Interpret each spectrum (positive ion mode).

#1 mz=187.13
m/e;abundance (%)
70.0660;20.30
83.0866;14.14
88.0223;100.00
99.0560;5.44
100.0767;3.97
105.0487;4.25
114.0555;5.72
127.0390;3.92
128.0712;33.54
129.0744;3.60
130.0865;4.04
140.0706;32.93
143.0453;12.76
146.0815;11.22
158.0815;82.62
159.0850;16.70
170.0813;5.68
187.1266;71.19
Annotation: Not annotated. Retention 621 s.

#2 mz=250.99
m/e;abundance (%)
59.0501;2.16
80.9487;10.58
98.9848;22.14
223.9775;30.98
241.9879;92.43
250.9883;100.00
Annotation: Likely inorganic or metal-containing ion. Retention 617 s.

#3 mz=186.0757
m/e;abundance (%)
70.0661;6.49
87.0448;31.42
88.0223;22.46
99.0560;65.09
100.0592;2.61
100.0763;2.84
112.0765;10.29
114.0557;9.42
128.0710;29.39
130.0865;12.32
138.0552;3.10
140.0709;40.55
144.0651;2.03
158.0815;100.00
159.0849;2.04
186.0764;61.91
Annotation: Fragments with one fitting formula: 114.0557 C5H8NO2+, 112.0765 C6H10NO+, 87.0448 C4H7O2+, 70.0661 C4H8N+. Retention 622 s.

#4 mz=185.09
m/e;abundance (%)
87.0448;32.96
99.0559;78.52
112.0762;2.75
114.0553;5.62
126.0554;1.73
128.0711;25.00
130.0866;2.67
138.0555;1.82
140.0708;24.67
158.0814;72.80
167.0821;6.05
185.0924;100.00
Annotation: Fragments with one fitting formula: 87.0448 C4H7O2+. Retention 621 s.

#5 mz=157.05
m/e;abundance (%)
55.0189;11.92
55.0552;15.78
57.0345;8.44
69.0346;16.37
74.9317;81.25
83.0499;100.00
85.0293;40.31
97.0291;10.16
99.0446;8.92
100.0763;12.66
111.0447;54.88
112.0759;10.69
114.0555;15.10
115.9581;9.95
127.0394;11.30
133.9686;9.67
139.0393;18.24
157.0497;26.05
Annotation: Fragments with one fitting formula: 111.0447 C6H7O2+, 99.0446 C5H7O2+, 97.0291 C5H5O2+, 85.0293 C4H5O2+, 83.0499 C5H7O+, 69.0346 C4H5O+, 57.0345 C3H5O+, 55.0552 C4H7+, 55.0189 C3H3O+. Retention 623 s.

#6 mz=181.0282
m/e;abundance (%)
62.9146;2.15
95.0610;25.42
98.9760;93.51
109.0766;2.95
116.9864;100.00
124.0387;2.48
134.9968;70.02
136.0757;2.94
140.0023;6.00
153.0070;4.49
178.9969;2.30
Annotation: Likely calcium adduct ion: CaC6H9N2O2+. Retention 616 s.

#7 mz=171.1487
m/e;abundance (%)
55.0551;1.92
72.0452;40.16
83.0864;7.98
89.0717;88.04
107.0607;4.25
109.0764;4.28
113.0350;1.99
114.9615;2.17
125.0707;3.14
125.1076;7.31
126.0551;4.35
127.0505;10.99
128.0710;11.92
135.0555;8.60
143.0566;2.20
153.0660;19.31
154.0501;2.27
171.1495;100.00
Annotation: Fragments with one fitting formula: 125.1076 C7H13N2+, 89.0717 C3H9N2O+, 83.0864 C6H11+, 72.0452 C3H6NO+. Retention 618 s.

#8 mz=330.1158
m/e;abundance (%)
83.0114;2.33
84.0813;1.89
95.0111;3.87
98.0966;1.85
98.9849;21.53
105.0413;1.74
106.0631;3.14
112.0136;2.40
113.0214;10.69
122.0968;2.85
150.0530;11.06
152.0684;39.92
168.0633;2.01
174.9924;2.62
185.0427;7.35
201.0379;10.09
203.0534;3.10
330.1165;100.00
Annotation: Fragments with one fitting formula: 122.0968 C8H12N+. Retention 610 s.

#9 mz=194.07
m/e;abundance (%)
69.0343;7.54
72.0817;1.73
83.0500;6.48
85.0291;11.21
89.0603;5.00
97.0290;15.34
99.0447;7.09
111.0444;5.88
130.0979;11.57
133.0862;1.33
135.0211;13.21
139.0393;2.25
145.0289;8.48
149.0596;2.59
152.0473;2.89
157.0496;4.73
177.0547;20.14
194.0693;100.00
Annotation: Fragments with one fitting formula: 99.0447 C5H7O2+, 89.0603 C4H9O2+, 85.0291 C4H5O2+, 83.0500 C5H7O+, 72.0817 C4H10N+, 69.0343 C4H5O+. Often a marker: 89.0603 (polyethylene glycol unit); isomers are possible. Retention 622 s.

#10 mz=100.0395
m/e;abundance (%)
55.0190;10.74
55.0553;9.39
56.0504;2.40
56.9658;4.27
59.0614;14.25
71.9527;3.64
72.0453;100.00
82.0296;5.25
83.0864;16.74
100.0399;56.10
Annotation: Fragments with one fitting formula: 82.0296 C4H4NO+, 72.0453 C3H6NO+, 55.0190 C3H3O+. Retention 619 s.

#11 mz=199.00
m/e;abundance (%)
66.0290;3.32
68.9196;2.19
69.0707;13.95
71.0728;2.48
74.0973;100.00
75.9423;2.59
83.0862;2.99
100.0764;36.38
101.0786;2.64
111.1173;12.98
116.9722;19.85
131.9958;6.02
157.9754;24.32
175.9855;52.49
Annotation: Likely metal adduct ion. Retention 609 s.

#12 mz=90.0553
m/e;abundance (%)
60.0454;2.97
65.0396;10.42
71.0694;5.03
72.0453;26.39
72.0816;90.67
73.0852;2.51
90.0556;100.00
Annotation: Fragments with one fitting formula: 72.0453 C3H6NO+. Retention 616 s.

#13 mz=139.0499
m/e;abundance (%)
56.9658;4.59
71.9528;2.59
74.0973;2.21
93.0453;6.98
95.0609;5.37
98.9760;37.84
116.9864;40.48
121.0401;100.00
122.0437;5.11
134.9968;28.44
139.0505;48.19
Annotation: Fragments with one fitting formula: 95.0609 C5H7N2+, 93.0453 C5H5N2+. Retention 600 s.

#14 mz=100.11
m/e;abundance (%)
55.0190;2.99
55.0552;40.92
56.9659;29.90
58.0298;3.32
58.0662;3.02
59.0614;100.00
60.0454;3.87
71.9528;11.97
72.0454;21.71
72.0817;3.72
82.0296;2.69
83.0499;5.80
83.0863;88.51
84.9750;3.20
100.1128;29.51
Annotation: No annotation. Retention 612 s.

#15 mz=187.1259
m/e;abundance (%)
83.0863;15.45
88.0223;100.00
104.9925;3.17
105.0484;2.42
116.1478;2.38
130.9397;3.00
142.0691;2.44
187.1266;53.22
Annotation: Fragments with one fitting formula: 83.0863 C6H11+. Retention 600 s.

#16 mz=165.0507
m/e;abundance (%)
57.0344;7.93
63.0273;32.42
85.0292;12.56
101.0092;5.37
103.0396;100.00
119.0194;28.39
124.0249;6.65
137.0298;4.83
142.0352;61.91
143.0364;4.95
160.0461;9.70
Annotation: Likely magnesium adduct ion: MgC6H9N2O2+. Retention 602 s.

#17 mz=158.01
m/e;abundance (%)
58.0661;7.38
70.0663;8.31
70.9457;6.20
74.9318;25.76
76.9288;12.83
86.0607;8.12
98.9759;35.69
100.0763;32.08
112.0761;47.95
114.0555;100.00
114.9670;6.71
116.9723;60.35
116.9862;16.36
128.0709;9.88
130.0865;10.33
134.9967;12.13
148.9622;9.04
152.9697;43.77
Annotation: Likely inorganic or metal-containing ion. A better scan would help confirm this. Retention 615 s.

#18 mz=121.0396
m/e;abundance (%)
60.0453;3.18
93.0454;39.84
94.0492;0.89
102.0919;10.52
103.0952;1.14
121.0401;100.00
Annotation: Fragments with one fitting formula: 60.0453 C2H6NO+. Retention 601 s.

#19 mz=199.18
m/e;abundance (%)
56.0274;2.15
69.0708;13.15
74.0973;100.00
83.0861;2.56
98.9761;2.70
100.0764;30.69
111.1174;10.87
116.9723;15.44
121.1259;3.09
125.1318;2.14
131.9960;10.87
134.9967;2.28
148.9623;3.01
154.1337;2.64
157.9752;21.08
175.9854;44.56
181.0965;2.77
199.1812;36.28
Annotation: Fragments with one fitting formula: 111.1174 C8H15+, 100.0764 C5H10NO+, 74.0973 C4H12N+, 69.0708 C5H9+. Retention 605 s.

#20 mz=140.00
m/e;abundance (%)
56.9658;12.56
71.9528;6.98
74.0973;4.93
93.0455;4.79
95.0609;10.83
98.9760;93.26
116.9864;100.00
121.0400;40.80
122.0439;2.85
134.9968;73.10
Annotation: Likely inorganic or metal-containing ion. Retention 603 s.

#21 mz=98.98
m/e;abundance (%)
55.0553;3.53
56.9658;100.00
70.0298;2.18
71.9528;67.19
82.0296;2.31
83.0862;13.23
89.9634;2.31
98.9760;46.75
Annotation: Likely inorganic or metal-containing ion. Retention 611 s.

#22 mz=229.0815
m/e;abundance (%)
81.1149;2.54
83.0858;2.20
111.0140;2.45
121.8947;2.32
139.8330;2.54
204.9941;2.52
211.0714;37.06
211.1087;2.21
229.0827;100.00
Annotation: Not annotated. Retention 606 s.

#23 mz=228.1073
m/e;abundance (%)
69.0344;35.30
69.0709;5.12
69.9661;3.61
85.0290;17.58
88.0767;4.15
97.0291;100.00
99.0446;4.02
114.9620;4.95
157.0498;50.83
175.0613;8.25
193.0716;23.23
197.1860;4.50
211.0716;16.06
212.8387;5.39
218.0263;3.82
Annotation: Fragments with one fitting formula: 97.0291 C5H5O2+, 85.0290 C4H5O2+, 69.0709 C5H9+, 69.0344 C4H5O+. Retention 623 s.

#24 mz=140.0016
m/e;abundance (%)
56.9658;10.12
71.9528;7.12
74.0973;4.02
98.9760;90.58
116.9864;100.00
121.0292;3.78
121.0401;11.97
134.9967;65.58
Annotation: Likely inorganic or metal-containing ion. Retention 614 s.

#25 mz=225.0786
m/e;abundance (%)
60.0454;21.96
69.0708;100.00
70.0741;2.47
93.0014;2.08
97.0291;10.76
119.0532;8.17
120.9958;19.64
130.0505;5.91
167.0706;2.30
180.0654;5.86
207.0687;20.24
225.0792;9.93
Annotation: Fragments with one fitting formula: 69.0708 C5H9+, 60.0454 C2H6NO+. Retention 619 s.

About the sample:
Sample origin: Microbacterium_sp
Acquired on: Q Exactive
Study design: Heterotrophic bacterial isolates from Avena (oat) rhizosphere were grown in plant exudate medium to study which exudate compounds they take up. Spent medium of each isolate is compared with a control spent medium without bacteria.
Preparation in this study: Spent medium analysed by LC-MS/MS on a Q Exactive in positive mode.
Strain: URHA0036
Treatment: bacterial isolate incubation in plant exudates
Method: Q Exactive, positive mode, LC-MS/MS
Material: spent medium
Project: Avena isolates exudates uptake
